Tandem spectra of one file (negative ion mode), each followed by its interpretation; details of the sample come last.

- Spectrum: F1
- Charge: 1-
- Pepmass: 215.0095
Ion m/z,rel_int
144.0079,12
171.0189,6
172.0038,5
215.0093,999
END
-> Ion C10H3N2O4-, likely [M-H]- of C10H4N2O4; structure open. tR 4.0 min.
Chance of each structure for C10H4N2O4 [M-H]-: pyrrolo[3,4-f]isoindole-1,3,5,7-tetrone, O=c1[nH]c(=O)c2cc3c(=O)[nH]c(=O)c3cc12: 0.48; 3,5-diiminofuro[3,4-f][2]benzofuran-1,7-dione, N=c1oc(=O)c2cc3c(=O)oc(=N)c3cc12: 0.04; other: 0.48

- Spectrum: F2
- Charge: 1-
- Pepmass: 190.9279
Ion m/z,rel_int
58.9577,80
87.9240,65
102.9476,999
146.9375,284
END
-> Likely inorganic or metal-containing ion. tR 4.0 min.

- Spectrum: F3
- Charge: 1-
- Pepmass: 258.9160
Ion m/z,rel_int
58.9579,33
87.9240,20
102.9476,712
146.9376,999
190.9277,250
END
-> Likely inorganic or metal-containing ion. tR 4.0 min.

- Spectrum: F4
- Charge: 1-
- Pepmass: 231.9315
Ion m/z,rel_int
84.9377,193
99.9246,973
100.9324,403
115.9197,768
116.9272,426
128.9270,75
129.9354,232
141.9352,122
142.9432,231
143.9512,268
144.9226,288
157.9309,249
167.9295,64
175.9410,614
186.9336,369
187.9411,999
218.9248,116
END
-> Likely inorganic or metal-containing ion. tR 4.0 min.

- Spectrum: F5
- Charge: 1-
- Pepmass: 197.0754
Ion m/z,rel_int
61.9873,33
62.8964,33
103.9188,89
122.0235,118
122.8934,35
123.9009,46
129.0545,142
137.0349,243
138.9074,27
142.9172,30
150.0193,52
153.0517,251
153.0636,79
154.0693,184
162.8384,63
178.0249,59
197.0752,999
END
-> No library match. No confident formula. Precursor loses HNCO to 154.0693. The spectrum may be mixed. tR 4.0 min.

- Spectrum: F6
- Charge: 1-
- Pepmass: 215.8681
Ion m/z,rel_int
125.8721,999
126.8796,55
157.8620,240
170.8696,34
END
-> Likely inorganic or metal-containing ion. tR 4.1 min.

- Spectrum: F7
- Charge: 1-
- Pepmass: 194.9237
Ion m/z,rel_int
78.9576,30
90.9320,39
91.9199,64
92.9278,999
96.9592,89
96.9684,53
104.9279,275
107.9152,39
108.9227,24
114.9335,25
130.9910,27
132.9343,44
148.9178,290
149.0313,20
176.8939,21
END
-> Likely inorganic or metal-containing ion. tR 4.1 min.

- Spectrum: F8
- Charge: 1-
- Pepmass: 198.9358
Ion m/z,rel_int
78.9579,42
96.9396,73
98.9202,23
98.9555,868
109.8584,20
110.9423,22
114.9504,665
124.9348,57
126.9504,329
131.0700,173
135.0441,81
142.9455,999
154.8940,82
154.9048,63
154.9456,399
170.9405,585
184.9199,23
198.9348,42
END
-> Likely inorganic or metal-containing ion. tR 4.2 min.

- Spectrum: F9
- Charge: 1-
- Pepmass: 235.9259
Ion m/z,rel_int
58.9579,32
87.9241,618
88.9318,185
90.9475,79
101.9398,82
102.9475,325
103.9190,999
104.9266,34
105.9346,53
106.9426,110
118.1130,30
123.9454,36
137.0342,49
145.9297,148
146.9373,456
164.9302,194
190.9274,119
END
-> Likely inorganic or metal-containing ion. tR 4.2 min.

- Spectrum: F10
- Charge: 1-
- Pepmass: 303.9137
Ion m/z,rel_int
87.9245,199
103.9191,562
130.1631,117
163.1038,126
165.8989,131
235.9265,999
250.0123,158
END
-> Likely inorganic or metal-containing ion. tR 4.3 min.

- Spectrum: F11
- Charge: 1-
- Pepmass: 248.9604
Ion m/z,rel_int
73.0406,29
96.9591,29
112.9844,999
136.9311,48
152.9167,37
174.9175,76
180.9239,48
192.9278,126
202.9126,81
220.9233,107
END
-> Likely inorganic or metal-containing ion. tR 4.4 min.

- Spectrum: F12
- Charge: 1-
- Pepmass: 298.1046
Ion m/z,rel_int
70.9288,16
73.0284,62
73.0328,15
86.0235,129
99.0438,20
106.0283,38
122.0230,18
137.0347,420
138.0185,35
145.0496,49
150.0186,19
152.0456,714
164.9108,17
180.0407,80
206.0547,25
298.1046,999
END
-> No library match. Candidate ion formulas, none certain: C12H16N3O6- (55% of fragment height). Precursor loses C6H10O4 to 152.0456. tR 4.8 min.

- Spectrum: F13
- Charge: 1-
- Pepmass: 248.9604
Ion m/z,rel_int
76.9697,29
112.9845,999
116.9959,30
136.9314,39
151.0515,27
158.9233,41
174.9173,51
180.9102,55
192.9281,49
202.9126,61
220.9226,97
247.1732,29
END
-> Likely inorganic or metal-containing ion. tR 5.0 min.

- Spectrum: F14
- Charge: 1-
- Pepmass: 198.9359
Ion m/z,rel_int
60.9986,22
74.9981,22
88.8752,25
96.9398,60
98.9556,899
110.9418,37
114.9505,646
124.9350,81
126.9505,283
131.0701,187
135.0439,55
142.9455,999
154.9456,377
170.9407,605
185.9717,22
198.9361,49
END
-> Likely inorganic or metal-containing ion. tR 5.1 min.

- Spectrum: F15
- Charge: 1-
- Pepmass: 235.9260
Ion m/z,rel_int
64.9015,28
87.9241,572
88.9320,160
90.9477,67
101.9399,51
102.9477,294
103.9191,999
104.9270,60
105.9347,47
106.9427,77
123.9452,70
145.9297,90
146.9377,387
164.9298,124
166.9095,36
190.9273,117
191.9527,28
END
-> Likely inorganic or metal-containing ion. tR 5.1 min.

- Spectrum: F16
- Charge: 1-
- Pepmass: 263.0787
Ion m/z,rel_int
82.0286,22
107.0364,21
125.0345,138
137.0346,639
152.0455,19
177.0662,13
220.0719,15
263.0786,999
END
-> Tentative composition C11H11N4O4-. tR 5.2 min.
Peak assignments: 263.0786: C11H11N4O4- (precursor); 137.0346: C6H5N2O2-; 125.0345: C5H5N2O2-

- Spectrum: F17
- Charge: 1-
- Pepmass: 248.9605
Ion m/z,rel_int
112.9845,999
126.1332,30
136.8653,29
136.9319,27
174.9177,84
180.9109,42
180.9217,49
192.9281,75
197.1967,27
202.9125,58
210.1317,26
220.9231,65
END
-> Likely inorganic or metal-containing ion. tR 5.3 min.

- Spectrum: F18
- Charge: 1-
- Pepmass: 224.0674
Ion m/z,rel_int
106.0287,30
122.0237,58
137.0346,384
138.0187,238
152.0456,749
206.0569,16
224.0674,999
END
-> [M-H]- of C9H11N3O4, probably 2-hydroxy-N'-(4-nitrophenyl)propanehydrazide, CC(O)C(=O)NNc1ccc([N+](=O)[O-])cc1. tR 5.5 min.
Chance of each structure for C9H11N3O4 [M-H]-: 2-hydroxy-N'-(4-nitrophenyl)propanehydrazide, CC(O)C(=O)NNc1ccc([N+](=O)[O-])cc1: 0.72; other: 0.28
Peak assignments: 224.0674: C9H10N3O4- (precursor); 152.0456: C6H6N3O2- (C3H4O2 lost); 138.0187: C6H4NO3- (C3H6N2O lost); 137.0346: C6H5N2O2- (C3H5NO2 lost); 122.0237: C6H4NO2-

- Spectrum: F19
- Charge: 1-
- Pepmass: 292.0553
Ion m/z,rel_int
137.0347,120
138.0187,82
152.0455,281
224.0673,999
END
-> [M-H+HCOONa]- of C9H11N3O4; best candidate, uncertain: 2-hydroxy-N'-(4-nitrophenyl)propanehydrazide, CC(O)C(=O)NNc1ccc([N+](=O)[O-])cc1. Another ion of the same compound would help confirm this. tR 5.5 min.
Peak assignments: 224.0673: C9H10N3O4- (CHNaO2 lost); 152.0455: C6H6N3O2-; 138.0187: C6H4NO3-; 137.0347: C6H5N2O2-

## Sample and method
Organism or sample type: Homo sapiens
MS platform: Thermo Q Exactive HF hybrid Orbitrap
Study design: Targeted LC-MS/MS of short chain fatty acids in stool from children at high risk of peanut allergy. Stool was sampled in infancy and again in mid-childhood, and children were grouped by whether they developed peanut allergy by mid-childhood.
Clinical group: no peanut allergy
Material: stool
Time: infancy
Method: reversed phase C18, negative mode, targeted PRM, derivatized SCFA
Run details: chromatography: Reversed phase; Acquity BEH C18 (150 x 2mm, 1.7um)
Project: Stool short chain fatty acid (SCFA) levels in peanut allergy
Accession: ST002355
